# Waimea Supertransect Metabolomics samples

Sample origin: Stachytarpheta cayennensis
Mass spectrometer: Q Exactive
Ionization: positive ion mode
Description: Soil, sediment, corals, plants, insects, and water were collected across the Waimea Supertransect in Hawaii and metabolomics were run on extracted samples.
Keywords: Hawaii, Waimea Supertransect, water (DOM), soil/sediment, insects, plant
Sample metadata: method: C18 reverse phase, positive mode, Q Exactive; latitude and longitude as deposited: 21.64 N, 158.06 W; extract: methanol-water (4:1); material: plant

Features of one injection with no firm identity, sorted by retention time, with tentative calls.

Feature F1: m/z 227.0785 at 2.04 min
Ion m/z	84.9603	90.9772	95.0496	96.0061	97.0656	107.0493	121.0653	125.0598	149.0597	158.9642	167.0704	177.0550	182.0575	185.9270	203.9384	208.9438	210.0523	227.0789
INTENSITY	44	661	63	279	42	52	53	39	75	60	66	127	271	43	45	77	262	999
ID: The ion is C11H12N2NaO2+.
Peaks:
  95.0496: C6H7O+
  96.0061: C2H3NNaO2+
  97.0656: C6H9O+
  107.0493: C7H7O+
  121.0653: C8H9O+
  125.0598: C7H9O2+
  149.0597: C9H9O2+
  167.0704: C10H10NNa+•
  182.0575: C10H9NNaO+
  210.0523: C11H9NNaO2+
  227.0789: C11H12N2NaO2+ (precursor)

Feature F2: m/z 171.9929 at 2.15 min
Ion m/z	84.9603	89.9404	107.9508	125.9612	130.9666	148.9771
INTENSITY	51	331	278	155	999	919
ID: Reads as inorganic or metal-containing ion.

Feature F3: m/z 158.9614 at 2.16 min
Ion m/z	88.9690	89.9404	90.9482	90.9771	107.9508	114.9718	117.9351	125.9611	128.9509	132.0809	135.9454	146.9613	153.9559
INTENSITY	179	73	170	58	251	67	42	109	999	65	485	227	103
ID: Reads as inorganic or metal-containing ion.

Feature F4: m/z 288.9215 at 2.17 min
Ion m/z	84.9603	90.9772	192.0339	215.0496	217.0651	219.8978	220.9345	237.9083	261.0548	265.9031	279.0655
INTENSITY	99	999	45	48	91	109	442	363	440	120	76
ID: Reads as inorganic or metal-containing ion.

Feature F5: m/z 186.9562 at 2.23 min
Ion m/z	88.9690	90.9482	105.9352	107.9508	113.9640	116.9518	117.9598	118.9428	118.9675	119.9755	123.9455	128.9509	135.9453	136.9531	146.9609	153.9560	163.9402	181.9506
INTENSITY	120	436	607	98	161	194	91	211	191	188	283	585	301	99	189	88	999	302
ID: Reads as inorganic or metal-containing ion.

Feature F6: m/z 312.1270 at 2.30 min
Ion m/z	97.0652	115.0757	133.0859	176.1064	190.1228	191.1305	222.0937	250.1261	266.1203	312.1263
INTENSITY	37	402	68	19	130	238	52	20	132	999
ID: Fragments with one fitting formula: 133.0859 C6H13O3+, 115.0757 C6H11O2+, 97.0652 C6H9O+. Commonly read as 133.0859 (polyethylene glycol unit), though other structures fit.

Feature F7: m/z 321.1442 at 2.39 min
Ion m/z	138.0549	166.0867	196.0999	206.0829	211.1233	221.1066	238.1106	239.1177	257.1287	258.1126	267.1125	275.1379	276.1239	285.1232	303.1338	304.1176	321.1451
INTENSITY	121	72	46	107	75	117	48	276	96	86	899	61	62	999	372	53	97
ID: [M+H]+ of C16H20N2O5; a weak lead is Cc1ncc(CO)c(Cc2nc(C)c(O)c(CO)c2CO)c1O or something close to it. Class: Pyridines and derivatives.
Peaks:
  138.0549: C7H8NO2+
  166.0867: C9H12NO2+
  211.1233: C14H15N2+
  239.1177: C15H15N2O+
  257.1287: C15H17N2O2+
  258.1126: C15H16NO3+
  267.1125: C16H15N2O2+
  276.1239: C15H18NO4+
  285.1232: C16H17N2O3+
  303.1338: C16H19N2O4+
  304.1176: C16H18NO5+
  321.1451: C16H21N2O5+ (precursor)
Possible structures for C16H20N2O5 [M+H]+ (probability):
  Cc1ncc(CO)c(Cc2nc(C)c(O)c(CO)c2CO)c1O: 0.32
  Cc1ncc(CO)c(CO)c1Oc1c(C)ncc(CO)c1CO: 0.05
  Cc1ncc(Cc2nc(C)c(O)c(CO)c2CO)c(CO)c1O: 0.04
  none of these: 0.59

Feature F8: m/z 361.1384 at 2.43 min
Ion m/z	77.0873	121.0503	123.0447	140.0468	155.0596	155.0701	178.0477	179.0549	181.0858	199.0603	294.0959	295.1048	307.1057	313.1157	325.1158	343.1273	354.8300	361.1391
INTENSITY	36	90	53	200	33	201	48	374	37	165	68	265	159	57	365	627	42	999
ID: Fragments with one fitting formula: 155.0701 C8H11O3+, 123.0447 C7H7O2+.

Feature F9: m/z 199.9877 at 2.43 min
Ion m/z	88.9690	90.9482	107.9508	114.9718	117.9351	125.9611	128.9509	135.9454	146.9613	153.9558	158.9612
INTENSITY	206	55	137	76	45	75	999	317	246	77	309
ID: Reads as inorganic or metal-containing ion.

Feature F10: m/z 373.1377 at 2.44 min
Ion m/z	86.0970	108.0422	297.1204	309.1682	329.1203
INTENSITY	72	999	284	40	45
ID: Tentative composition C17H22N2NaO6+. Another ion of the same compound would help confirm this.
Peaks:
  86.0970: C5H12N+
  108.0422: C4H7NNaO+
  297.1204: C14H19NO6+•

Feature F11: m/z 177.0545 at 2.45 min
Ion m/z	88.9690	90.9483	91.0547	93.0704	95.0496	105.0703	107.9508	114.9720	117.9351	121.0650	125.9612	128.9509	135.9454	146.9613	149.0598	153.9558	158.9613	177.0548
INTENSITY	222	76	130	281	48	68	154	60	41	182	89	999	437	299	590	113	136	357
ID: Tentative composition C10H9O3+. May be an in-source fragment. Much of the strong signal is not assigned to this ion.

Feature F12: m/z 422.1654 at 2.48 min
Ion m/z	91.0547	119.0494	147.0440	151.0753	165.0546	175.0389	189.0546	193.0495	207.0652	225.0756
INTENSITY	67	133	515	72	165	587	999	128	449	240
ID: [M+NH4]+ of C17H24O11; a weak lead is gardenoside, COC(=O)C1=COC(OC2OC(CO)C(O)C(O)C2O)C2C1C=CC2(O)CO or something close to it. Class: Prenol lipids.
Peaks:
  91.0547: C7H7+
  119.0494: C8H7O+
  147.0440: C9H7O2+
  151.0753: C9H11O2+
  165.0546: C9H9O3+
  175.0389: C10H7O3+
  189.0546: C11H9O3+
  193.0495: C10H9O4+
  207.0652: C11H11O4+
  225.0756: C11H13O5+
Possible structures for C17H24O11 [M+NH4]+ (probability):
  Feretoside, COC(=O)C1=COC(OC2OC(CO)C(O)C(O)C2O)C2C(CO)=CC(O)C12: 0.30
  gardenoside, COC(=O)C1=COC(OC2OC(CO)C(O)C(O)C2O)C2C1C=CC2(O)CO: 0.30
  Theviridoside, COC(=O)C1=COC(OC2OC(CO)C(O)C(O)C2O)C2C(CO)=CCC12O: 0.12
  none of these: 0.28

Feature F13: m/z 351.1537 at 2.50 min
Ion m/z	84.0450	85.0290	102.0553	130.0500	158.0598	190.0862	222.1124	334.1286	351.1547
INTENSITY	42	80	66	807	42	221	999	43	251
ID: Tentative composition C17H23N2O6+. Class: Carboxylic acids and derivatives.
Peaks:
  84.0450: C4H6NO+
  85.0290: C4H5O2+
  102.0553: C4H8NO2+
  130.0500: C5H8NO3+
  158.0598: C10H8NO+
  190.0862: C11H12NO2+
  222.1124: C12H16NO3+
  334.1286: C17H20NO6+
  351.1547: C17H23N2O6+ (precursor)

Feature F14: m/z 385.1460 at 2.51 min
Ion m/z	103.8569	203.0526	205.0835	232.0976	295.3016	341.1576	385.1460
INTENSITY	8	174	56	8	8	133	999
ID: [M+Na]+ of C16H26O9; a weak lead is CC1=C(COC2OC(CO)C(O)C(O)C2O)C(C(CO)C(=O)O)CC1 or something close to it.
Peaks:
  203.0526: C6H12NaO6+
  205.0835: C10H14NaO3+
  341.1576: C15H26NaO7+
  385.1460: C16H26NaO9+ (precursor)
Possible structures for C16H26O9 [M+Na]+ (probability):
  CC1=C(COC2OC(CO)C(O)C(O)C2O)C(C(CO)C(=O)O)CC1: 0.33
  none of these: 0.67

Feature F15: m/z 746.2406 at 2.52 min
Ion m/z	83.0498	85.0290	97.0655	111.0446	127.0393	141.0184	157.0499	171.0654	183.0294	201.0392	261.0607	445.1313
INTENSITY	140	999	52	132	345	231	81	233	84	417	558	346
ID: Fragments with one fitting formula: 171.0654 C8H11O4+, 157.0499 C7H9O4+, 141.0184 C6H5O4+, 127.0393 C6H7O3+, 111.0446 C6H7O2+, 97.0655 C6H9O+, 85.0290 C4H5O2+, 83.0498 C5H7O+. Ranked ion formulas (unconfirmed): C34H40N3O16+ (score 0.20, explains 98%).

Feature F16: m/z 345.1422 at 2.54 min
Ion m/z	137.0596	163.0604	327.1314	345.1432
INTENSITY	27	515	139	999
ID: Neutral losses: H2O to 327.1314. Fragments with one fitting formula: 163.0604 C6H11O5+. Commonly read as 163.0604 (hexose oxonium), though other structures fit. Ranked ion formulas (unconfirmed): C16H22N2NaO5+ (score 0.18, explains 88%); C13H26KN2O6+ (score 0.12, explains 88%).

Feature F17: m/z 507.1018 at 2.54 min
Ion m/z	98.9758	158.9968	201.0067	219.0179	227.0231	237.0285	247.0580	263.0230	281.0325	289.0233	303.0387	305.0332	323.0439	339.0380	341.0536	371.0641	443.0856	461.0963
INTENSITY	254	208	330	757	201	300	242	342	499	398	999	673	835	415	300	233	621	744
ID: Neutral losses: CH2O2 to 461.0963, CH2O2 + H2O to 443.0856.

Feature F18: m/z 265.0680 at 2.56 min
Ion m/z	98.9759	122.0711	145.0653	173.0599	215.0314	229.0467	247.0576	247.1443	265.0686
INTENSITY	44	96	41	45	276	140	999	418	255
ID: Tentative composition C11H14NaO6+.
Peaks:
  145.0653: C10H9O+
  173.0599: C11H9O2+
  247.0576: C11H12NaO5+
  265.0686: C11H14NaO6+ (precursor)
Possible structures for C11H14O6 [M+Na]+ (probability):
  COC(=O)C1=COC(O)C2C(CO)=CCC12O (in silico): 0.11
  COC(=O)C1=COC(O)=C2C(C)(O)CCC12O: 0.06
  COC(=O)C1=COC(O)C2C(C)=CC(O)C12O: 0.06
  COC(=O)C1=COC(O)C2C1C=CC2(O)CO: 0.05
  none of these: 0.72

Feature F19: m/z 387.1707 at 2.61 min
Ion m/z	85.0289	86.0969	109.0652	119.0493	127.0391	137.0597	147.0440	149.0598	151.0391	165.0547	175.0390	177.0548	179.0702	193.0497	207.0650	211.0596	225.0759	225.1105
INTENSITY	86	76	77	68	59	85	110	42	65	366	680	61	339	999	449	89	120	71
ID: Fragments with one fitting formula: 127.0391 C6H7O3+, 109.0652 C7H9O+, 86.0969 C5H12N+, 85.0289 C4H5O2+. Ranked ion formulas (unconfirmed): C21H24FN2O4+ (score 0.49, explains 88%).

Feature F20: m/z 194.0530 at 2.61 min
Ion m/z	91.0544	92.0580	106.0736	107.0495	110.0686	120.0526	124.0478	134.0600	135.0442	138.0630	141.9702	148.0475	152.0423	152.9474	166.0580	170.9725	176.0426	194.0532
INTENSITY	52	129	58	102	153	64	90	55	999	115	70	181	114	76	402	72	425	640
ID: Tentative composition C10H9O4+. What was isolated is the M+1 isotope of that ion.

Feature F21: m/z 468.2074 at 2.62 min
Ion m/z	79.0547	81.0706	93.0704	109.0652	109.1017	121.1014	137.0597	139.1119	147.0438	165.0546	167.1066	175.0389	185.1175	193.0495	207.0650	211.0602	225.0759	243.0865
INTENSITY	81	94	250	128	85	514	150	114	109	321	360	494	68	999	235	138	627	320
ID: C19H34NO12+; most likely C19H30O12 as [M+NH4]+. No structure assigned.
Peaks:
  79.0547: C6H7+
  81.0706: C6H9+
  93.0704: C7H9+
  109.0652: C7H9O+
  109.1017: C8H13+
  121.1014: C9H13+
  137.0597: C8H9O2+
  139.1119: C9H15O+
  147.0438: C9H7O2+
  165.0546: C9H9O3+
  167.1066: C10H15O2+
  175.0389: C10H7O3+
  185.1175: C10H17O3+
  193.0495: C10H9O4+
  207.0650: C11H11O4+
  211.0602: C10H11O5+
  225.0759: C11H13O5+
  243.0865: C11H15O6+

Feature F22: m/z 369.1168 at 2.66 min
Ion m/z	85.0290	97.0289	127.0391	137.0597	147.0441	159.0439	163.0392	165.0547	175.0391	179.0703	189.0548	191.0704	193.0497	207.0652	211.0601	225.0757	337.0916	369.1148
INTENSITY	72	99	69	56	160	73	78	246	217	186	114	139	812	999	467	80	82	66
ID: [M+H-2H2O]+ of C17H24O11; a weak lead is Feretoside, COC(=O)C1=COC(OC2OC(CO)C(O)C(O)C2O)C2C(CO)=CC(O)C12 or something close to it.
Peaks:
  85.0290: C4H5O2+
  97.0289: C5H5O2+
  127.0391: C6H7O3+
  137.0597: C8H9O2+
  147.0441: C9H7O2+
  159.0439: C10H7O2+
  163.0392: C9H7O3+
  165.0547: C9H9O3+
  175.0391: C10H7O3+
  179.0703: C10H11O3+
  189.0548: C11H9O3+
  191.0704: C11H11O3+
  193.0497: C10H9O4+
  207.0652: C11H11O4+
  211.0601: C10H11O5+
  225.0757: C11H13O5+
  337.0916: C16H17O8+
  369.1148: C17H21O9+ (precursor)

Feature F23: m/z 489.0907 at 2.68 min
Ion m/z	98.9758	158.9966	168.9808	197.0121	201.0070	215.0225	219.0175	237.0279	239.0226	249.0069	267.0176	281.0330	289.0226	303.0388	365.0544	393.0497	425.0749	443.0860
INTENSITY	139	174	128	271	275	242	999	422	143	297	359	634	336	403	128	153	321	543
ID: Reads as metal adduct ion.

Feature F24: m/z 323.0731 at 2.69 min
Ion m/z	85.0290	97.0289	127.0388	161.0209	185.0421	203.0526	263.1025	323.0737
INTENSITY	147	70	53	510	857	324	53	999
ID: [M+Na]+ of C13H16O8; a weak lead is Benzoic acid + 1O, O-Hex, O=C(O)c1ccccc1OC1OC(CO)C(O)C(O)C1O or something close to it.
Peaks:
  85.0290: C4H5O2+
  97.0289: C5H5O2+
  127.0388: C6H7O3+
  161.0209: C7H6NaO3+
  185.0421: C6H10NaO5+
  203.0526: C6H12NaO6+
  323.0737: C13H16NaO8+ (precursor)
Possible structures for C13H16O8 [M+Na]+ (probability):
  Benzoic acid + 1O, O-Hex, O=C(O)c1ccccc1OC1OC(CO)C(O)C(O)C1O: 0.13
  glucosyl salicylate, O=C(OC1OC(CO)C(O)C(O)C1O)c1ccccc1O: 0.06
  none of these: 0.81

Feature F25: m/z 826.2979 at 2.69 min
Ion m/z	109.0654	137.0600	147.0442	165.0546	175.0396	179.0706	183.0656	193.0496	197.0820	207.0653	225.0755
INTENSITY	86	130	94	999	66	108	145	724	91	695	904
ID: C34H52NO22+; most likely C34H48O22 as [M+NH4]+. No structure assigned. Class: Prenol lipids.
Peaks:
  109.0654: C7H9O+
  137.0600: C8H9O2+
  147.0442: C9H7O2+
  165.0546: C9H9O3+
  175.0396: C10H7O3+
  179.0706: C10H11O3+
  183.0656: C9H11O4+
  193.0496: C10H9O4+
  197.0820: C10H13O4+
  207.0653: C11H11O4+
  225.0755: C11H13O5+
